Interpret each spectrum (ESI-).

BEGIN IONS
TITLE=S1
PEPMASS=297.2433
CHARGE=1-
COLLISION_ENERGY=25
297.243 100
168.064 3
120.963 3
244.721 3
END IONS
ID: Tentative composition C18H33O3-. RT = 15.8 min

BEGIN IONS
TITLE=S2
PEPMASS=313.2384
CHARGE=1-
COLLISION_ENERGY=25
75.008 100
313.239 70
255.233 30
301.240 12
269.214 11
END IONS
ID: C18H33O4-; most likely C18H34O4 as [M-H]-. No structure assigned. RT = 15.8 min

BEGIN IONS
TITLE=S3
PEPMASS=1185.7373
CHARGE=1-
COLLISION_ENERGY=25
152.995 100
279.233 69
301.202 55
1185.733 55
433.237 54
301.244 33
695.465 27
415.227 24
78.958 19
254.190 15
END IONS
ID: C63H111O16P2-; most likely C63H112O16P2 as [M-H]-. No structure assigned. Estimated probability 0.72. RT = 15.8 min.
Peaks:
- 1185.733 precursor
- 695.465 C39H68O8P-
- 433.237 C28H33O4-
- 415.227 C28H31O3-
- 301.202 C16H29O5-
- 279.233 C18H31O2-
- 152.995 C3H6O5P-
Candidates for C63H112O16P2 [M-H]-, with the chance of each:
- CCCCCC=CCC=CCCCCCCCC(=O)OCC(O)COP(=O)(O)OCC(O)COP(=O)(O)OCC(COC(=O)CCCCCCCC=CCC=CCCCCC)OC(=O)CCCCCCCC=CCC=CCCCCC: 30%
- 1,2,2'-trilinoleoyl-,1'-monolysocardiolipin, CCCCCC=CCC=CCCCCCCCC(=O)OCC(COP(=O)(O)OCC(O)COP(=O)(O)OCC(CO)OC(=O)CCCCCCCC=CCC=CCCCCC)OC(=O)CCCCCCCC=CCC=CCCCCC: 15%
- not listed: 55%

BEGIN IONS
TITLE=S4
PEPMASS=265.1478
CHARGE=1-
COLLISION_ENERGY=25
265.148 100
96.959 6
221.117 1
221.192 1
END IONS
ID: C12H25O4S-; most likely C12H26O4S as [M-H]-. No structure assigned. RT = 15.8 min

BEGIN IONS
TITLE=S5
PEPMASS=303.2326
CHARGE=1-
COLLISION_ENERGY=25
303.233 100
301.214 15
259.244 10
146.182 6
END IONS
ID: Tentative composition C20H31O2-. A better scan would help confirm this. RT = 15.8 min

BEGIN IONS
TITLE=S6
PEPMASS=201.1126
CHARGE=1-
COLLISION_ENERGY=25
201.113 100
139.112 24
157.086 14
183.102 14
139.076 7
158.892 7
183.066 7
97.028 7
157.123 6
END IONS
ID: [M-H]- of C10H18O4; a weak lead is Sebacic acid, O=C(O)CCCCCCCCC(=O)O or something close to it. Estimated probability 0.68. RT = 15.9 min.
Peaks:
- 201.113 precursor
- 183.102 C10H15O3-
- 157.123 C9H17O2-
- 157.086 C8H13O3-
- 139.112 C9H15O-
- 139.076 C8H11O2-
Candidates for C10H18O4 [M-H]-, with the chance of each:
- Sebacic acid, O=C(O)CCCCCCCCC(=O)O: 34%
- not listed: 66%

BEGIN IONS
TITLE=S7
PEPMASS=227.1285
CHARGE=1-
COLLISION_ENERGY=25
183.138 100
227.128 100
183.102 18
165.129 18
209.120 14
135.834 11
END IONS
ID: Tentatively the lipid FA 12:2;O2 (C12H20O4, [M-H]-). Estimated probability 0.55. RT = 15.9 min.
Peaks:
- 227.128 precursor
- 183.138 C11H19O2-
- 183.102 C10H15O3-
- 165.129 C11H17O-

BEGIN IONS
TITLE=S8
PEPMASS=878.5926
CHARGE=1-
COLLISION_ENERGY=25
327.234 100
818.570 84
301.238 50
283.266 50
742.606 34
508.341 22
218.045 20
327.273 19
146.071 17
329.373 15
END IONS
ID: Composition C49H85NO10P-; not identified further. RT = 15.9 min

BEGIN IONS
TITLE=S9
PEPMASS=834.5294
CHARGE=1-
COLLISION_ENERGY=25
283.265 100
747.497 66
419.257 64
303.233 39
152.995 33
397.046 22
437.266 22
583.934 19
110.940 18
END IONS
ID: Composition C46H77NO10P-; not identified further. Likely class: Glycerophospholipids. Estimated probability 1.00. RT = 15.9 min.
Peaks:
- 747.497 C43H72O8P-
- 437.266 C21H42O7P-
- 419.257 C21H40O6P-
- 303.233 C20H31O2-
- 152.995 C3H6O5P-

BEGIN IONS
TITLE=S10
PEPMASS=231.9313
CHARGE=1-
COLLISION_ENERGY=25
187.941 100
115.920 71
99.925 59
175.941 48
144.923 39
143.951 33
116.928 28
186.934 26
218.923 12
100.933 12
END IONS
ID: Reads as inorganic or metal-containing ion. Estimated probability 0.80. RT = 15.9 min

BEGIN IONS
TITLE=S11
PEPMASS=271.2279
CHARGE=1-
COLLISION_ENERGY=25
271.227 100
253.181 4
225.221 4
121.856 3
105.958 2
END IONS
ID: Tentative composition C16H31O3-. RT = 15.9 min

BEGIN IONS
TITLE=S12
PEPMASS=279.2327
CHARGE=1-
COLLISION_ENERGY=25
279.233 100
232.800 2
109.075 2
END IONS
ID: Composition C18H31O2-; not identified further. Possibly formed in the source. RT = 15.9 min

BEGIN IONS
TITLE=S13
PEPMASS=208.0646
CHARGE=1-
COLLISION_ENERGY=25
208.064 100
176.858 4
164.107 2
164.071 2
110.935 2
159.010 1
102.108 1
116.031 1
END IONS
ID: Tentative composition C7H14NO4S-. A better scan would help confirm this. RT = 15.9 min

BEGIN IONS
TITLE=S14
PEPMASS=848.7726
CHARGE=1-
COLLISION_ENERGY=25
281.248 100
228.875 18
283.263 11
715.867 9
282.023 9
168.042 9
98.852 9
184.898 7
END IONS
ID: Tentative composition C53H102NO6-. A better scan would help confirm this. Estimated probability 0.75. RT = 15.9 min.
Peaks:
- 283.263 C18H35O2-
- 281.248 C18H33O2-

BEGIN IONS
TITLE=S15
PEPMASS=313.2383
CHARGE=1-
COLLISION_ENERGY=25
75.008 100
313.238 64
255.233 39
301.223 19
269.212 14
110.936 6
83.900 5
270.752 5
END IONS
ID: C18H33O4-; most likely C18H34O4 as [M-H]-. No structure assigned. RT = 15.9 min

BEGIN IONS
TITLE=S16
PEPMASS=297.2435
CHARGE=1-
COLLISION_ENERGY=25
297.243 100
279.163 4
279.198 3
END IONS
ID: Tentative composition C18H33O3-. A better scan would help confirm this. RT = 15.9 min

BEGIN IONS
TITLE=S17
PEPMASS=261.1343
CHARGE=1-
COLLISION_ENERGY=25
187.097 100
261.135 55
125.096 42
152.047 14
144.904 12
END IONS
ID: Tentative composition C12H21O6-. Estimated probability 0.85. The spectrum may be mixed. RT = 15.9 min.
Peaks:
- 261.135 precursor
- 187.097 C9H15O4-
- 125.096 C8H13O-

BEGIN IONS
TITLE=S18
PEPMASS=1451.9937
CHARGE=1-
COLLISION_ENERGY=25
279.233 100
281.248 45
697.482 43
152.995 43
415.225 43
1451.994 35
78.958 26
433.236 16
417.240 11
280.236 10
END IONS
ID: Tentative composition C81H145O17P2-. Estimated probability 0.66. RT = 15.9 min.
Peaks:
- 1451.994 precursor
- 433.236 C21H38O7P-
- 417.240 C21H38O6P-
- 415.225 C21H36O6P-
- 281.248 C18H33O2-
- 279.233 C18H31O2-
- 152.995 C3H6O5P-

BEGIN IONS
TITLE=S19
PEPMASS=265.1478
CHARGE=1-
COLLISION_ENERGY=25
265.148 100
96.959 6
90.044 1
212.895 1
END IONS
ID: Tentative composition C12H25O4S-. RT = 15.9 min

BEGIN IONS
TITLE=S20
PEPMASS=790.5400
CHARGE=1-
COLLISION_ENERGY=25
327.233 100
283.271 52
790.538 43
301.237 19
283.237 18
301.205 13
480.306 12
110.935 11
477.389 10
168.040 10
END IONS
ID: C45H77NO8P-; most likely C45H78NO8P as [M-H]-. No structure assigned. Likely class: Glycerophospholipids. A better scan would help confirm this. Estimated probability 0.93. RT = 16.0 min.
Peaks:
- 790.538 precursor
- 327.233 C22H31O2-
- 301.237 C17H33O4-
- 301.205 C19H27NO2-•

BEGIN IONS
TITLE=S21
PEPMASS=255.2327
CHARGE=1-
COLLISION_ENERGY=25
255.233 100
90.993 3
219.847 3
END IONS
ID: Composition C16H31O2-; not identified further. A better scan would help confirm this. RT = 16.0 min

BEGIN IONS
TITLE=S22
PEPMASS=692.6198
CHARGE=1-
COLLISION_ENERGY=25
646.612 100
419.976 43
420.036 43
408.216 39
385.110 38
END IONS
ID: Composition C43H82NO5-; not identified further. Much of the strong signal is not assigned to this ion. RT = 16.0 min

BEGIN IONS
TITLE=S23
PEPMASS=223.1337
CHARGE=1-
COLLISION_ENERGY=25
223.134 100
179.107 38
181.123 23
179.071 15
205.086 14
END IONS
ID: Tentative composition C13H19O3-. Estimated probability 0.62. RT = 16.0 min.
Peaks:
- 223.134 precursor
- 181.123 C11H17O2-
- 179.107 C11H15O2-
- 179.071 C10H11O3-

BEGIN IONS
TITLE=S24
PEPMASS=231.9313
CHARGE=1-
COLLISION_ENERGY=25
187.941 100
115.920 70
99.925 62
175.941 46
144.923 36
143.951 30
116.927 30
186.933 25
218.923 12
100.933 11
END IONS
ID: Reads as inorganic or metal-containing ion. Estimated probability 0.80. RT = 16.0 min

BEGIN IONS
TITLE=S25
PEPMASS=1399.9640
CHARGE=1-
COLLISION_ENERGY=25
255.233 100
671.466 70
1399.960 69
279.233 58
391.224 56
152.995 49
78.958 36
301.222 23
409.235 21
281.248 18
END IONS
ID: Tentatively the lipid CL 68:4 (C77H142O17P2, [M-H]-). Estimated probability 0.56. RT = 16.0 min.
Peaks:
- 1399.960 precursor
- 409.235 C19H38O7P-
- 391.224 C19H36O6P-
- 281.248 C18H33O2-
- 279.233 C18H31O2-
- 255.233 C16H31O2-
- 152.995 C3H6O5P-

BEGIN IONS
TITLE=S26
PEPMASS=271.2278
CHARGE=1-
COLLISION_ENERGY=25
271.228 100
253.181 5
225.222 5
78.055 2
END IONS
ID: Composition C16H31O3-; not identified further. RT = 16.0 min

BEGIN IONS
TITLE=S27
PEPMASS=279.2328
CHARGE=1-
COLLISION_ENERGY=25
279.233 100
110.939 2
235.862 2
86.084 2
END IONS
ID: Tentative composition C18H31O2-. Another ion of the same compound would help confirm this. RT = 16.0 min

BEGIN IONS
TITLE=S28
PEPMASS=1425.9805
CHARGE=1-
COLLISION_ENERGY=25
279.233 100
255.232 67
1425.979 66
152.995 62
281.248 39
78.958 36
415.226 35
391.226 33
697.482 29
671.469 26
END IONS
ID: Tentative composition C79H143O17P2-. Likely class: Glycerophospholipids. Estimated probability 0.69. RT = 16.0 min.
Peaks:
- 1425.979 precursor
- 415.226 C21H36O6P-
- 391.226 C19H36O6P-
- 281.248 C18H33O2-
- 279.233 C18H31O2-
- 255.232 C16H31O2-
- 152.995 C3H6O5P-

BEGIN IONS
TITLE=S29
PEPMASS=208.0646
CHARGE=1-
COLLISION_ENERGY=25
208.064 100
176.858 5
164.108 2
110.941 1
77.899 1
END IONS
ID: Tentative composition C7H14NO4S-. A better scan would help confirm this. RT = 16.0 min

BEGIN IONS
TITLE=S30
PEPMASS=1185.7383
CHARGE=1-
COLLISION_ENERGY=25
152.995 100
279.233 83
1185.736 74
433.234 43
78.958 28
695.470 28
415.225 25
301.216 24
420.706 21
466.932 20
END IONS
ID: C63H111O16P2-; most likely C63H112O16P2 as [M-H]-. No structure assigned. Likely class: Glycerophospholipids. Estimated probability 0.73. RT = 16.0 min.
Peaks:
- 1185.736 precursor
- 695.470 C43H69O3P2-
- 415.225 C21H36O6P-
- 301.216 C20H29O2-
- 279.233 C18H31O2-
- 152.995 C3H6O5P-
Candidates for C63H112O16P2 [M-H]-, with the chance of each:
- CCCCCC=CCC=CCCCCCCCC(=O)OCC(O)COP(=O)(O)OCC(O)COP(=O)(O)OCC(COC(=O)CCCCCCCC=CCC=CCCCCC)OC(=O)CCCCCCCC=CCC=CCCCCC: 43%
- 1,2,2'-trilinoleoyl-,1'-monolysocardiolipin, CCCCCC=CCC=CCCCCCCCC(=O)OCC(COP(=O)(O)OCC(O)COP(=O)(O)OCC(CO)OC(=O)CCCCCCCC=CCC=CCCCCC)OC(=O)CCCCCCCC=CCC=CCCCCC: 15%
- not listed: 42%

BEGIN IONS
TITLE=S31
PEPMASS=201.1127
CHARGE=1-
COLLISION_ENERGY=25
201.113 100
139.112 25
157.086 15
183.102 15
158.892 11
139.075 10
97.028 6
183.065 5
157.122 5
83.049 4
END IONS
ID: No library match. No confident formula. Mass differences fit H2O to 183.102, CO2 to 157.122. RT = 16.0 min

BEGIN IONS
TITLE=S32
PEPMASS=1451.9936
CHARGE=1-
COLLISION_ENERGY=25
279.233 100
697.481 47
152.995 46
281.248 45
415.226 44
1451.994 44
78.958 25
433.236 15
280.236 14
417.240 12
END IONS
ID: Tentative composition C81H145O17P2-. Estimated probability 0.66. RT = 16.1 min.
Peaks:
- 1451.994 precursor
- 433.236 C21H38O7P-
- 417.240 C21H38O6P-
- 415.226 C21H36O6P-
- 281.248 C18H33O2-
- 279.233 C18H31O2-
- 152.995 C3H6O5P-

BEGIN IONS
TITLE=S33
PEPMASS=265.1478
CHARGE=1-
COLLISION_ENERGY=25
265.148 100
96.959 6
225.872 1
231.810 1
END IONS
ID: Tentative composition C12H25O4S-. Estimated probability 0.52. RT = 16.1 min.
Peaks:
- 265.148 precursor
- 96.959 HO4S-
Candidates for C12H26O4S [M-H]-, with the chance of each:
- Dodecyl sulfate, CCCCCCCCCCCCOS(=O)(=O)O: 30%
- not listed: 70%

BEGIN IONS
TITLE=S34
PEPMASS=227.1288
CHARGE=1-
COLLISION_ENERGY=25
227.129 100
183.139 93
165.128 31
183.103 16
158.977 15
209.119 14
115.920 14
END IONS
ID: Tentatively the lipid FA 12:2;O2 (C12H20O4, [M-H]-). Estimated probability 0.54. The spectrum may be mixed. RT = 16.1 min.
Peaks:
- 227.129 precursor
- 209.119 C12H17O3-
- 183.139 C11H19O2-
- 183.103 C10H15O3-
- 165.128 C11H17O-

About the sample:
Organism: Mus musculus
Acquired on: Thermo Q Exactive Plus Orbitrap
Material: liver
Method: negative mode, reversed phase C18
Time: 3 h NAC
Treatment: 24 h fasting then N-acetylcysteine
Genotype: wild type
Run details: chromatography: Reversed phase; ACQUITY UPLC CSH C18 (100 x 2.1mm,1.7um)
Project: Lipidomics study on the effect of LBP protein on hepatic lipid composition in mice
